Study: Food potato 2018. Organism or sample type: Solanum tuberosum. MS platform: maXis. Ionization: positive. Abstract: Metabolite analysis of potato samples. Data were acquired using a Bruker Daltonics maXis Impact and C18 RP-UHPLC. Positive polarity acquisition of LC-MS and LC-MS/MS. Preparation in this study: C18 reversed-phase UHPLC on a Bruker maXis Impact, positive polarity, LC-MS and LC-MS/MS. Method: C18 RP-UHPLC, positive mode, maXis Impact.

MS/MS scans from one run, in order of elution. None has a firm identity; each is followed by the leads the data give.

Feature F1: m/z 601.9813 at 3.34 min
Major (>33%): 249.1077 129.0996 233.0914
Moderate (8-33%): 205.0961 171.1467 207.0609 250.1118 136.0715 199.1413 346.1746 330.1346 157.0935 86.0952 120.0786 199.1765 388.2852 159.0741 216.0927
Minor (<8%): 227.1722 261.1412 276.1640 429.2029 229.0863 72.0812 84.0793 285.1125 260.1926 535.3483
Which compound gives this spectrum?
By mass alone: 86.0952 C5H12N+, 72.0812 C4H10N+.

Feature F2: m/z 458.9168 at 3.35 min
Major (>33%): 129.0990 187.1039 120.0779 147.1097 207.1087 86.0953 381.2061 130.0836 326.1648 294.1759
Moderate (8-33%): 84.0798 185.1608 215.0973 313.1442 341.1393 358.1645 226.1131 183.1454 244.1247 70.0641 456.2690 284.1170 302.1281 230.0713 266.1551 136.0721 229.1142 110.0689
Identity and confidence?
By mass alone: 86.0953 C5H12N+, 84.0798 C5H10N+, 70.0641 C4H8N+.

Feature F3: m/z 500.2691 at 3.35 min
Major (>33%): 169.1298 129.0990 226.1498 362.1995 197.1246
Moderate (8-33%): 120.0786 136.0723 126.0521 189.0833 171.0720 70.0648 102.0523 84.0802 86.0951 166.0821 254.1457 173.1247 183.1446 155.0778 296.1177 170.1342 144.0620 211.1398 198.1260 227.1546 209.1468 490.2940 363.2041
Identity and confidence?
By mass alone: 86.0951 C5H12N+, 84.0802 C5H10N+, 70.0648 C4H8N+.

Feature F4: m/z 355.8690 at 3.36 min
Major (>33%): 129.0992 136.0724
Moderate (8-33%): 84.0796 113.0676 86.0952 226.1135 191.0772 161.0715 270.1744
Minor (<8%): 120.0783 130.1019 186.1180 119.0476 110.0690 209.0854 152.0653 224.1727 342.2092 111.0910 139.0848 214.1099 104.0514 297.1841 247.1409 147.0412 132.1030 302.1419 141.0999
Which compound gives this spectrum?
By mass alone: 86.0952 C5H12N+, 84.0796 C5H10N+.

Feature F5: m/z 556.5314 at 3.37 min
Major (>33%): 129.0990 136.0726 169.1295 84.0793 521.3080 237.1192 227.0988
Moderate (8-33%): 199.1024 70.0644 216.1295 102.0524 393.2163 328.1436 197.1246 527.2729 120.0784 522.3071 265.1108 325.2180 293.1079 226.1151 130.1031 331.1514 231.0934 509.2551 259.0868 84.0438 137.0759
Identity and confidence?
By mass alone: 70.0644 C4H8N+.

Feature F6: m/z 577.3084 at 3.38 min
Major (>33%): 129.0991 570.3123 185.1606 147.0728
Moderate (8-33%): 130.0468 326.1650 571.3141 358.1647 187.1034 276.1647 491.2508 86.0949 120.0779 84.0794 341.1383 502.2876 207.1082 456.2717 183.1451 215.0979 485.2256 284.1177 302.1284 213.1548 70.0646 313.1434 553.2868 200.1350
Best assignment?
By mass alone: 84.0794 C5H10N+, 70.0646 C4H8N+.

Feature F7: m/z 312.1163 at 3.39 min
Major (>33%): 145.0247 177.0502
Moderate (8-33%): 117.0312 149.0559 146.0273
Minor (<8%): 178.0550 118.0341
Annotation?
No confident match or formula.

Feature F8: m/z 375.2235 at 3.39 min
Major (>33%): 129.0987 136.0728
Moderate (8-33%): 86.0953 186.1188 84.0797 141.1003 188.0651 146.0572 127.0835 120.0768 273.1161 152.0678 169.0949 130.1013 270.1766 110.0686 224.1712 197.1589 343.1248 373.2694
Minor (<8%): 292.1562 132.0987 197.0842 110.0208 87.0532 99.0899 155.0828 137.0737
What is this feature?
By mass alone: 86.0953 C5H12N+, 84.0797 C5H10N+.

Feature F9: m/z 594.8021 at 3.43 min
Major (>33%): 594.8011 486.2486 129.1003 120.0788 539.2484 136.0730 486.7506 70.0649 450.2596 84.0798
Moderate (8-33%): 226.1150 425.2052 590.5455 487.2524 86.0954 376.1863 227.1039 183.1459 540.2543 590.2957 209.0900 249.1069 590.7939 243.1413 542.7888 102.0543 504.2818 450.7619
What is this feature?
By mass alone: 102.0543 C4H8NO2+, 86.0954 C5H12N+, 84.0798 C5H10N+, 70.0649 C4H8N+.

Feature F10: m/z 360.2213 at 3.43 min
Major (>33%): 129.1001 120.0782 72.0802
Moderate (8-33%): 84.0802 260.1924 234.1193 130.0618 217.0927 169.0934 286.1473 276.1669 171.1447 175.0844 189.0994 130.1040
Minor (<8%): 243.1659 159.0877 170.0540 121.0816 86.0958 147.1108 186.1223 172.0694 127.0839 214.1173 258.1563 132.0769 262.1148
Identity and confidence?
By mass alone: 86.0958 C5H12N+, 84.0802 C5H10N+, 72.0802 C4H10N+.

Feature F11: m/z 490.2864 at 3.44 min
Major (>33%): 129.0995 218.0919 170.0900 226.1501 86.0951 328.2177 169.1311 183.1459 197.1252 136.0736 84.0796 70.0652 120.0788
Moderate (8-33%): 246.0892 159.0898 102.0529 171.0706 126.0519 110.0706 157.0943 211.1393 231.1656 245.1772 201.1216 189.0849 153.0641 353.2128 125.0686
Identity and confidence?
By mass alone: 86.0951 C5H12N+, 84.0796 C5H10N+, 70.0652 C4H8N+.

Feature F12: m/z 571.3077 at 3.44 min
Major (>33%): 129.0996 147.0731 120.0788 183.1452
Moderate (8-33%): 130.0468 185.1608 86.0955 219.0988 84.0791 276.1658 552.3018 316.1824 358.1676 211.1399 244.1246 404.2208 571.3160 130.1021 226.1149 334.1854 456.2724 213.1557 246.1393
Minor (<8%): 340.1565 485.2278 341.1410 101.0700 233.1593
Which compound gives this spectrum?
By mass alone: 101.0700 C4H9N2O+, 86.0955 C5H12N+.

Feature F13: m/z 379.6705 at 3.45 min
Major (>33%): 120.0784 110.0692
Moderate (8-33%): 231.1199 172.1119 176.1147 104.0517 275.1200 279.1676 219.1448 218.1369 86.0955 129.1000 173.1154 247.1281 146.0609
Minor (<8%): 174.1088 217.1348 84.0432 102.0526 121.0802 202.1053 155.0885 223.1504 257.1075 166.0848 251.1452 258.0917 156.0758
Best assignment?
By mass alone: 172.1119 C12H14N+, 86.0955 C5H12N+.

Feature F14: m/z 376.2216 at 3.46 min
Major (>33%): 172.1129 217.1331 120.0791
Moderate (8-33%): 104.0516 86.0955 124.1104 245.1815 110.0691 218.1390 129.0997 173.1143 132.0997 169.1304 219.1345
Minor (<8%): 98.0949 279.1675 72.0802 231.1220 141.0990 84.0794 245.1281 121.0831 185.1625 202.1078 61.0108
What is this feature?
By mass alone: 172.1129 C12H14N+, 86.0955 C5H12N+, 72.0802 C4H10N+.

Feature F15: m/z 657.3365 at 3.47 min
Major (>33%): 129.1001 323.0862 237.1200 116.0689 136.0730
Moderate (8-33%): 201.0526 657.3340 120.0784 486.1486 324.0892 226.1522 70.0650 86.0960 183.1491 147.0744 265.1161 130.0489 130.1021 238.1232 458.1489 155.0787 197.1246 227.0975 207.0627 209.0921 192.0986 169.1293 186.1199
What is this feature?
By mass alone: 86.0960 C5H12N+, 70.0650 C4H8N+.

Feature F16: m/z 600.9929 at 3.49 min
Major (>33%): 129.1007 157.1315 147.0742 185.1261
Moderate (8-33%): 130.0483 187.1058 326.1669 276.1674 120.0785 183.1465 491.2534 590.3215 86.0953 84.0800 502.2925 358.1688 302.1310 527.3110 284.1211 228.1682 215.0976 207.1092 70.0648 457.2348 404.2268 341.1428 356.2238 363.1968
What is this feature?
By mass alone: 86.0953 C5H12N+, 84.0800 C5H10N+, 70.0648 C4H8N+.

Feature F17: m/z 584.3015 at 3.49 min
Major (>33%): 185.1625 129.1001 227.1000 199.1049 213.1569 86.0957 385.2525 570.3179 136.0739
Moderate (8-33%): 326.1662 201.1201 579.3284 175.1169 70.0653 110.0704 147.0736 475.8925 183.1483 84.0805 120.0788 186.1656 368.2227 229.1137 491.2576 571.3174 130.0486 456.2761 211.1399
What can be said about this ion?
By mass alone: 86.0957 C5H12N+, 84.0805 C5H10N+, 70.0653 C4H8N+.

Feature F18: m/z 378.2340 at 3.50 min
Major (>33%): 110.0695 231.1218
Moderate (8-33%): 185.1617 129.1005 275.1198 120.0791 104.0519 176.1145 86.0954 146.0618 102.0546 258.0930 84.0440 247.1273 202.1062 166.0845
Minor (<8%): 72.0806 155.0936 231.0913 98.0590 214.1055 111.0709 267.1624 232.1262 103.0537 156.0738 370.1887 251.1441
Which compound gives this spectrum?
By mass alone: 102.0546 C4H8NO2+, 86.0954 C5H12N+, 84.0440 C4H6NO+, 72.0806 C4H10N+.

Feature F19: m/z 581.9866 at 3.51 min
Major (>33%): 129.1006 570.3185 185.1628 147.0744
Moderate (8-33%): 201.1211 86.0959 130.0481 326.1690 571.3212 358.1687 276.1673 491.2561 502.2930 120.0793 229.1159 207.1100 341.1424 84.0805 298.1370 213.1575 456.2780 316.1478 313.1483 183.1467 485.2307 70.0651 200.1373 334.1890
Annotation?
By mass alone: 86.0959 C5H12N+, 84.0805 C5H10N+, 70.0651 C4H8N+.
